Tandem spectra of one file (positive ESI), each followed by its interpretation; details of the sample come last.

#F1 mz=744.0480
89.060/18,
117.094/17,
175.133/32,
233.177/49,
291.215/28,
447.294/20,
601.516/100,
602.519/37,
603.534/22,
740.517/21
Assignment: Fragments with one fitting formula: 89.060 C4H9O2+. Commonly read as 89.060 (polyethylene glycol unit), though other structures fit. Formula: undetermined. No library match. Observed at 9.6 min.

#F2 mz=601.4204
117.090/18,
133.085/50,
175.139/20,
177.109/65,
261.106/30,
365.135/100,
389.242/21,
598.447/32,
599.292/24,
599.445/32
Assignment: Formula: undetermined. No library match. Observed at 8.4 min.

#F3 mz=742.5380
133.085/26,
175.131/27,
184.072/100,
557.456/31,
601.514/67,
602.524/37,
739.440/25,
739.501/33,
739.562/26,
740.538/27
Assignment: Ion formula probably C41H77NO8P+. Observed at 9.6 min.

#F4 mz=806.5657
124.998/12 C2H6O4P+,
135.118/13,
146.981/12,
184.072/100 C5H15NO4P+,
227.124/13,
283.262/87 C18H35O2+,
284.270/21,
507.371/12 C33H49NO3+•,
621.480/11,
803.581/14
Assignment: Probably PC 38:6, C46H80NO8P, as [M+H]+. Observed at 9.9 min.

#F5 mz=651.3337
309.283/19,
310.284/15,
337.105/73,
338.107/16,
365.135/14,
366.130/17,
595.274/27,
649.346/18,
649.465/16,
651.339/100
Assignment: Formula: undetermined. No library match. Observed at 9.1 min.

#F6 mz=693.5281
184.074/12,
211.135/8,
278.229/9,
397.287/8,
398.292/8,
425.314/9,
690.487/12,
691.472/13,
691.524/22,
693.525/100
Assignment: Formula: undetermined. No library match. Observed at 10.2 min.

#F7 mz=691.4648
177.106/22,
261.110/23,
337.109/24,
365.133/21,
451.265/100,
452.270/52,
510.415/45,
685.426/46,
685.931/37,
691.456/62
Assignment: Formula: undetermined. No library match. Observed at 8.2 min.

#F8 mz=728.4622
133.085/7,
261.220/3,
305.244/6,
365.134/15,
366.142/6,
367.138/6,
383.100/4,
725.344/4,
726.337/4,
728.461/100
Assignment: Formula: undetermined. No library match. Observed at 7.3 min.

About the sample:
Sample origin: Homo sapiens
MS platform: maXis
Study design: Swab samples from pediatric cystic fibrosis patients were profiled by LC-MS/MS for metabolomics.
Method: maXis LC-MS/MS
Clinical group: pediatric cystic fibrosis
Data set: Pediatric CF samples
Keywords: Cystic fibrosis, pediatric
